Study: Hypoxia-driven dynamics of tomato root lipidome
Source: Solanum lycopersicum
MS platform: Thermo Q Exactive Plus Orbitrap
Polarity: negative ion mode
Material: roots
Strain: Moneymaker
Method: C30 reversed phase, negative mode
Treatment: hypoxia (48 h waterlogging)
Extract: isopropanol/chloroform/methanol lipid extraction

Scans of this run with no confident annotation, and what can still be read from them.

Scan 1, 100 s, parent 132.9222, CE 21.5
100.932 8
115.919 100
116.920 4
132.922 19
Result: Likely inorganic or metal-containing ion. A better scan would help confirm this. Estimated probability 0.78.

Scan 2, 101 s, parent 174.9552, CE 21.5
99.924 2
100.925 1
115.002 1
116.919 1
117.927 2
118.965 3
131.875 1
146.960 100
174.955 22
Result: Likely inorganic or metal-containing ion. Estimated probability 0.80.

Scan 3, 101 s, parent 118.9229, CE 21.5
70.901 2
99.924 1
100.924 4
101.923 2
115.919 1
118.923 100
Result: Likely inorganic or metal-containing ion. Estimated probability 0.65.

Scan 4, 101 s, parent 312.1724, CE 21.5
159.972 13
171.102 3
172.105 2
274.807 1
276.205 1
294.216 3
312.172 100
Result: Best ion formula, uncertain: C17H27O3S-. What was isolated is the M+1 isotope of that ion.

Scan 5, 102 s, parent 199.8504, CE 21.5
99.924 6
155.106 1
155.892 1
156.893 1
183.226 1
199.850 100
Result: Likely inorganic or metal-containing ion. Estimated probability 0.80.

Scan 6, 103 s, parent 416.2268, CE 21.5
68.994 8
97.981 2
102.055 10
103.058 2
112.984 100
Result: Best ion formula, uncertain: C18H35NNaO8-. This ion alone may not settle the call.

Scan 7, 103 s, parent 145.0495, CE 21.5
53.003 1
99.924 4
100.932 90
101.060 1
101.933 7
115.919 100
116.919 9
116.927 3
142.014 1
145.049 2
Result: Likely inorganic or metal-containing ion. Estimated probability 0.80. The spectrum may be mixed.

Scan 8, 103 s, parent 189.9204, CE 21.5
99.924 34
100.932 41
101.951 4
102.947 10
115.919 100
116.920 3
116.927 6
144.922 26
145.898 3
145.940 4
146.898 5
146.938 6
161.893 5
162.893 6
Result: Likely inorganic or metal-containing ion. Estimated probability 0.80.

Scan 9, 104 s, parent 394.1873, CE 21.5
99.007 1
112.003 5
276.162 1
294.171 4
334.166 100 C18H24NO5- (C2H4O2 lost)
394.186 3 C20H28NO7- (precursor)
Result: Best ion formula, uncertain: C20H28NO7-. Estimated probability 0.78.

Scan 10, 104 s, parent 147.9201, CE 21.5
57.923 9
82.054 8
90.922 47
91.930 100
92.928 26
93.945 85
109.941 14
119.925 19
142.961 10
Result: Likely inorganic or metal-containing ion. Estimated probability 0.80.

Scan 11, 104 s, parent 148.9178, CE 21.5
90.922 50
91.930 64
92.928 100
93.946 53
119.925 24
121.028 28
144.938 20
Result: Likely inorganic or metal-containing ion. Estimated probability 0.80.

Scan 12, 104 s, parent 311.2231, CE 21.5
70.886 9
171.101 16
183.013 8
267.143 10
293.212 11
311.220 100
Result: Ion formula C18H31O4-; adduct and structure open. The spectrum may be mixed.

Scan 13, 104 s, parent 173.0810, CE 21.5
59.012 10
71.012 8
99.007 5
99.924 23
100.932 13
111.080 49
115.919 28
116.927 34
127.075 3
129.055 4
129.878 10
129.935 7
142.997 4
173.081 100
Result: Likely inorganic or metal-containing ion. Estimated probability 0.80.

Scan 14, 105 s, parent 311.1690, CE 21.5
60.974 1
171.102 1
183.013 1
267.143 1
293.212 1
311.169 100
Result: Likely formula C17H28O3S ([M-H]-, ion C17H27O3S-).

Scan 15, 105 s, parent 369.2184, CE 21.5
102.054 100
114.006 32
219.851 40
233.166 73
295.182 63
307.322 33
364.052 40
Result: Best ion formula, uncertain: C22H29N2O3-. A better scan would help confirm this.
